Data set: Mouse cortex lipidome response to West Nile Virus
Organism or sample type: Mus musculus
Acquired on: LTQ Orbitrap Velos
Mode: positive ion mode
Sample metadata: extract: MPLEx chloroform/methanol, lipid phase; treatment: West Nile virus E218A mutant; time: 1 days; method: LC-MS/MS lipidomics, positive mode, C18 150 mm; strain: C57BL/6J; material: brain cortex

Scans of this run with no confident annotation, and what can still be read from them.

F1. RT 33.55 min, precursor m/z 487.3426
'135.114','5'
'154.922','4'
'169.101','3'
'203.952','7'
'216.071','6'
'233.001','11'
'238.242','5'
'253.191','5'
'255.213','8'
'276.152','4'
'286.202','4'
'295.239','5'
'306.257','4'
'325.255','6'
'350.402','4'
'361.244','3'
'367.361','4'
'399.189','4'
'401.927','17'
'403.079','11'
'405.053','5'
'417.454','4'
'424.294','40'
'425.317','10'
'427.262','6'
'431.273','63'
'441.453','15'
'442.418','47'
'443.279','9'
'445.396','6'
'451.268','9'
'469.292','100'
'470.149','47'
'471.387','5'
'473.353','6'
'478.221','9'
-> Ion formula probably C30H48ClN2O+. This scan alone may not settle the call.

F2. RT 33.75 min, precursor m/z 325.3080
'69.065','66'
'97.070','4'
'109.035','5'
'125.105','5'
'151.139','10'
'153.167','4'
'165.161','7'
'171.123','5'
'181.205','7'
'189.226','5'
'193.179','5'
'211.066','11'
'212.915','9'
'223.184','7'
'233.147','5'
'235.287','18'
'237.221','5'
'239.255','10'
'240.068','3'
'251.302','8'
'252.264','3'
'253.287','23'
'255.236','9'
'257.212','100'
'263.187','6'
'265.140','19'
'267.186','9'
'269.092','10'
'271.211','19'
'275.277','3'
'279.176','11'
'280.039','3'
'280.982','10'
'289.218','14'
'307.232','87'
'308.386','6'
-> Ion formula probably C21H41O2+. This scan alone may not settle the call. Some main peaks are unassigned, so the spectrum may be mixed.

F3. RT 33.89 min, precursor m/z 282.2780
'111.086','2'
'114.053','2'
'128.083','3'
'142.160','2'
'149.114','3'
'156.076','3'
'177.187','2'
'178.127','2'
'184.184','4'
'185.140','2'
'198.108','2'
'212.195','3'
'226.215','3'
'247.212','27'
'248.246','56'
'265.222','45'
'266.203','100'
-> Ion formula probably C18H36NO+. This scan alone may not settle the call. Some main peaks are unassigned, so the spectrum may be mixed.

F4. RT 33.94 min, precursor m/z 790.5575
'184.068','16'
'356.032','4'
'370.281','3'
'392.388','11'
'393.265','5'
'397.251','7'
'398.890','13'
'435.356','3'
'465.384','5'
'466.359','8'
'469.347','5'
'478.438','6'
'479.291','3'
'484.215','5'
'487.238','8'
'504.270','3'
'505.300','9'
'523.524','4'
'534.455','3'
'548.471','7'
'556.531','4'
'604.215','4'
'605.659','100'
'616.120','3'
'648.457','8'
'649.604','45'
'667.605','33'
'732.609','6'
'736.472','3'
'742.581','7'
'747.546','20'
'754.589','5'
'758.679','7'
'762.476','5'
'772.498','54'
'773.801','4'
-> Ion formula probably C42H81NO10P+. This scan alone may not settle the call.

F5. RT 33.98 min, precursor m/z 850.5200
'665.488','100' = C39H70O6P+
'666.156','3'
'709.578','5'
'763.430','7'
'787.618','2'
'807.474','4'
'832.583','11'
-> Ion formula probably C46H77NO11P+. Class: Glycerophospholipids. This scan alone may not settle the call.

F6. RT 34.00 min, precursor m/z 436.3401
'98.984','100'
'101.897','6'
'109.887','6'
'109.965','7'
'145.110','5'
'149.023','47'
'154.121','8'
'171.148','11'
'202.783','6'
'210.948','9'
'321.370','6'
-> Ion formula probably C26H46NO4+. This scan alone may not settle the call. Some main peaks are unassigned, so the spectrum may be mixed.

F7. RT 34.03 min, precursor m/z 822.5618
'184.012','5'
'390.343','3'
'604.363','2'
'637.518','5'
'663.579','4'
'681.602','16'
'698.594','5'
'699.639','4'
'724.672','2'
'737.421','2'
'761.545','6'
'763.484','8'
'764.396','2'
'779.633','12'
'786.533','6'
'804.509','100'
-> Ion formula probably C46H81NO9P+. This scan alone may not settle the call. Some main peaks are unassigned, so the spectrum may be mixed.

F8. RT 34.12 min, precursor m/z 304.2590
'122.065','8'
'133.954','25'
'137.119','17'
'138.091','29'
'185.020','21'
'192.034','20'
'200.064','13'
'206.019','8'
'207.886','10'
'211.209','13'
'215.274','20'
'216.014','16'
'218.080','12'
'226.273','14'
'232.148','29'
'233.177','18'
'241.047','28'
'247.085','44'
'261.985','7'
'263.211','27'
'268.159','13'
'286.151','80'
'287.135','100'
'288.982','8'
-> Ion formula C18H35NNaO+; adduct and structure open. Another ion of the same compound would help confirm this.
